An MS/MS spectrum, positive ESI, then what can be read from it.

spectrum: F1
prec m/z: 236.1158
166.0721 [1000] [C6H8N5O+ (C4H6O lost)]
167.0561 [277] [C6H7N4O2+ (C4H7N lost)]
149.0441 [175] [C6H5N4O+ (C4H9NO lost)]
80.0506 [75] [C5H6N+]
108.9960 [66]
116.0067 [61]
94.0401 [59] [C4H4N3+]
104.0171 [56]
168.0559 [51]
138.9969 [43]
118.9259 [41]
185.0085 [40]
120.9640 [35]
-> Ion C10H14N5O2+, likely [M+H]+ of C10H13N5O2; structure open. Elutes at 1.6 min.
Structure candidates for C10H13N5O2 [M+H]+, most likely first: 2-methoxy-9-(oxolan-2-yl)purin-6-amine, COc1nc(N)c2ncn(C3CCCO3)c2n1: 0.16; something else: 0.84

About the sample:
Acquired on: Maxis II HD Bruker q-TOF
Study design: A spectral library of natural product standards from the NIH NGC collection, analysed by untargeted LC-MS/MS in positive ionization mode. Each run is a pooled well of pure compounds from a 96-well plate, so there are no experimental groups to compare.
Run type: standard
Material: 3-hydroxy-4-(2,6,7-trihydroxy-6-methylheptan-2-yl)benzoic acid
Dataset: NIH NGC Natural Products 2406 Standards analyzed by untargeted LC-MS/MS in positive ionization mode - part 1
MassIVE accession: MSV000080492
